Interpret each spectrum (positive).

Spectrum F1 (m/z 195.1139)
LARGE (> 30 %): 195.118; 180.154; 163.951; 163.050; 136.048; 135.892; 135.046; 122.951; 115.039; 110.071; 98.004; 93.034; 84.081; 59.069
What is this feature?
Fragments with one fitting formula: 93.034 C6H5O+, 84.081 C5H10N+. Often a marker: 84.081 (lysine or pipecolate immonium); isomers are possible. It comes off at 3.0 min.

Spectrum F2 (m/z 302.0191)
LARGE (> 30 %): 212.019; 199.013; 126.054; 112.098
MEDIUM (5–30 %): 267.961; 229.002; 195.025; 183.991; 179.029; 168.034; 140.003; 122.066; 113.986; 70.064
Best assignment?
Fragments with one fitting formula: 70.064 C4H8N+. Often a marker: 70.064 (proline immonium); isomers are possible. It comes off at 3.0 min.

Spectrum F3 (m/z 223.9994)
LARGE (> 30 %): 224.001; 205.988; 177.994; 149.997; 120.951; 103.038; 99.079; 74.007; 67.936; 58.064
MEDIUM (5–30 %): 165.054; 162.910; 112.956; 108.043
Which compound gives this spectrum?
Mass differences fit H2O to 205.988, CH2O2 to 177.994. It comes off at 3.0 min.

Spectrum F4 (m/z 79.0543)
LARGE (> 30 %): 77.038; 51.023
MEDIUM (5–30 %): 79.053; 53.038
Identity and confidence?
Tentative composition C6H7+. It comes off at 3.1 min.

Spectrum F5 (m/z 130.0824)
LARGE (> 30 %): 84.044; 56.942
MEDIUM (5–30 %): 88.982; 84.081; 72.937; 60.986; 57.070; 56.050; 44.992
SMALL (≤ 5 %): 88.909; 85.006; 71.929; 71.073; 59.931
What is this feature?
Fragments with one fitting formula: 84.044 C4H6NO+, 57.070 C4H9+. Often a marker: 84.044 (glutamate or glutamine fragment); isomers are possible. It comes off at 2.9 min.

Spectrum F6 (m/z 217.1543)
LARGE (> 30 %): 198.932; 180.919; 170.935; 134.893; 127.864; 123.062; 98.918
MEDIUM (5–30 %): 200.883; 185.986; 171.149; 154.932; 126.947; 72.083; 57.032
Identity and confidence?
Mass differences fit CH2O2 to 171.149. It comes off at 3.0 min.

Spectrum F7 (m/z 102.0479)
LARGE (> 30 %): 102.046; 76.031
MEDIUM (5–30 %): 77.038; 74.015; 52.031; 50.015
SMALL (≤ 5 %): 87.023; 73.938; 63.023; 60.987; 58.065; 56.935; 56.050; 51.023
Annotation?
Tentative composition C4H9NP+. It comes off at 3.1 min.
Assigned peaks: 74.015 C2H5NP+; 76.031 C2H7NP+; 102.046 precursor

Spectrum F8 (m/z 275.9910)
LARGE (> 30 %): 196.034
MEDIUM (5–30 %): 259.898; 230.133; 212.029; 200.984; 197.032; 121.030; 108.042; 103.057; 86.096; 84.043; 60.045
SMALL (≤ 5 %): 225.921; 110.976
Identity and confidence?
Mass differences fit SO3 to 196.034. Fragments with one fitting formula: 60.045 C2H6NO+. It comes off at 3.0 min.

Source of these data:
Species: Homo sapiens
MS platform: 6545 Q-TOF LC/MS
Dose: 5 uL injection
Method: reversed-phase LC
Project: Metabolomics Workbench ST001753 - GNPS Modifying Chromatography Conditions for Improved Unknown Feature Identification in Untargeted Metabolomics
